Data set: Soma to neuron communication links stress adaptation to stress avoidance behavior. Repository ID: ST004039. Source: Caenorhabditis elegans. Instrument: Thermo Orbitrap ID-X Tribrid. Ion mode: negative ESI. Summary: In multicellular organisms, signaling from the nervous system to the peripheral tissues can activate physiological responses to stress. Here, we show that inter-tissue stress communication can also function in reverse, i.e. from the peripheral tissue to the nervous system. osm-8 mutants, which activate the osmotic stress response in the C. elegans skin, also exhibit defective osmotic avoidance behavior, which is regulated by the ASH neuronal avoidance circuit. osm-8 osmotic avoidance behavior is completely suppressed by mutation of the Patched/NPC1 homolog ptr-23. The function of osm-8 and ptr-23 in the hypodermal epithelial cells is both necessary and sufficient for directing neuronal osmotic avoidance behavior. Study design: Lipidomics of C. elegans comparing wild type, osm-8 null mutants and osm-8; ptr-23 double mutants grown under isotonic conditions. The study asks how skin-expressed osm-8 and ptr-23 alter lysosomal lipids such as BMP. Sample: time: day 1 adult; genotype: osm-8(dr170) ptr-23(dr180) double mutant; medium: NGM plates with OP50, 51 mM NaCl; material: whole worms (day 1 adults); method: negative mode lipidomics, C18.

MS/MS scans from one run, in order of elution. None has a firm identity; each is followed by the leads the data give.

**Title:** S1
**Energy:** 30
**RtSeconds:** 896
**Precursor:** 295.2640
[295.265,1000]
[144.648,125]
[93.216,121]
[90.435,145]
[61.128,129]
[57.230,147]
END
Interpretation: Best ion formula, uncertain: C19H35O2-. A better scan would help confirm this. The spectrum may be mixed.

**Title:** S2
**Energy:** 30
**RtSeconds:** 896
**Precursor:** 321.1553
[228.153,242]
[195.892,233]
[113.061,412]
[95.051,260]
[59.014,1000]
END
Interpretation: Best ion formula, uncertain: C14H25O8-.
Annotated peaks: 59.014 C2H3O2-; 95.051 C6H7O-; 113.061 C6H9O2-

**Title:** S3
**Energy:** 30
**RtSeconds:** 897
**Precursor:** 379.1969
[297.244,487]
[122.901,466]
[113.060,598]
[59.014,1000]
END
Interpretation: Best ion formula, uncertain: C17H31O9-.
Annotated peaks: 59.014 C2H3O2-; 113.060 C6H9O2-

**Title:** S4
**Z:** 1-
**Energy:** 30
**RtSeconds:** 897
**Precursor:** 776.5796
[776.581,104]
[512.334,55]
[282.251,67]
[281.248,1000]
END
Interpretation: Ion C42H83NO9P-, likely [M-H]- of C42H84NO9P; structure open.
Annotated peaks: 281.248 C18H33O2-; 512.334 C24H51NO8P-; 776.581 C42H83NO9P- precursor

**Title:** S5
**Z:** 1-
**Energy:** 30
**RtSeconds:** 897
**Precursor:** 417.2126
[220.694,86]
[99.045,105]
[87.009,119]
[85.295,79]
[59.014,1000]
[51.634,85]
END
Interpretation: Ion formula C20H33O9-; adduct and structure open. The spectrum may be mixed.
Annotated peaks: 59.014 C2H3O2-; 87.009 C3H3O3-; 99.045 C5H7O2-

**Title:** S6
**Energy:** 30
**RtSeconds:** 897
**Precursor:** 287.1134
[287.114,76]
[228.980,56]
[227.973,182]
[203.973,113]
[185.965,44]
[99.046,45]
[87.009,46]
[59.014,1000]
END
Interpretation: Best ion formula, uncertain: C13H19O7-. The spectrum may be mixed.
Annotated peaks: 59.014 C2H3O2-; 87.009 C3H3O3-; 99.046 C5H7O2- (loss of C8H12O5); 287.114 C13H19O7- precursor

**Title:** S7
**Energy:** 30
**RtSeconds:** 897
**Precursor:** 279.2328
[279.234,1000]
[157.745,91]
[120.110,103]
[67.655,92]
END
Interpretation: Ion formula C18H31O2-; adduct and structure open. Possibly formed in the source.

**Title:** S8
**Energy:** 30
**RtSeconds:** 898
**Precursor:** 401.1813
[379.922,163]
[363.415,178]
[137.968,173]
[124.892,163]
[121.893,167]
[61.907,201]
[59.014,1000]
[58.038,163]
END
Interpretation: Best ion formula, uncertain: C19H29O9-. A better scan would help confirm this. Some main peaks are unassigned, so the spectrum may be mixed. The spectrum may be mixed.

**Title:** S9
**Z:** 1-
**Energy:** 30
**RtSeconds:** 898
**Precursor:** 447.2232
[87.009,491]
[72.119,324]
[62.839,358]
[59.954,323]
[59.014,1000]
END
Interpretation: Best ion formula, uncertain: C21H35O10-.
Annotated peaks: 59.014 C2H3O2-; 87.009 C3H3O3-

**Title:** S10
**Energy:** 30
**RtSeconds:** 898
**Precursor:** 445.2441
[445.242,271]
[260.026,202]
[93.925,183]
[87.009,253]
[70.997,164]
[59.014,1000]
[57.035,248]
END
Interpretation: Best ion formula, uncertain: C22H37O9-. A better scan would help confirm this. The spectrum may be mixed.
Annotated peaks: 57.035 C3H5O-; 59.014 C2H3O2-; 87.009 C3H3O3-; 445.242 C22H37O9- precursor

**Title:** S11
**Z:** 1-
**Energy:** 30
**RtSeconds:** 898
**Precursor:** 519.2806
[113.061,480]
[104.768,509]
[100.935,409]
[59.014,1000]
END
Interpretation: Best ion formula, uncertain: C25H43O11-. This ion alone may not settle the call.
Annotated peaks: 59.014 C2H3O2-; 113.061 C6H9O2-

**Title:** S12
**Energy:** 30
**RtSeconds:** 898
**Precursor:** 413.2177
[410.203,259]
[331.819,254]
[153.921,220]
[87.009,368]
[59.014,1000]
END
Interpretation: Best ion formula, uncertain: C21H33O8-. The spectrum may be mixed.
Annotated peaks: 59.014 C2H3O2-; 87.009 C3H3O3-

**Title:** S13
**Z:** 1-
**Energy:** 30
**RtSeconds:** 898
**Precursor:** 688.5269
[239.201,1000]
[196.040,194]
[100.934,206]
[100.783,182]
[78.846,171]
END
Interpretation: A weak lead: PE O-33:1, C38H76NO7P, [M-H]-. A better scan would help confirm this.
Annotated peaks: 239.201 C15H27O2-

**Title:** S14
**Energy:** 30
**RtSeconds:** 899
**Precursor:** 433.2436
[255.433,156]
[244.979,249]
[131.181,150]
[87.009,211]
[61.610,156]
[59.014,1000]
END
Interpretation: Best ion formula, uncertain: C21H37O9-. A better scan would help confirm this. The spectrum may be mixed.
Annotated peaks: 59.014 C2H3O2-; 87.009 C3H3O3-

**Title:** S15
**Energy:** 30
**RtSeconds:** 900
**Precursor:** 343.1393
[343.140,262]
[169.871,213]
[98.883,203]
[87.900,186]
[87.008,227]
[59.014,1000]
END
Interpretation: Best ion formula, uncertain: C16H23O8-. The spectrum may be mixed.
Annotated peaks: 59.014 C2H3O2-; 87.008 C3H3O3-; 343.140 C16H23O8- precursor
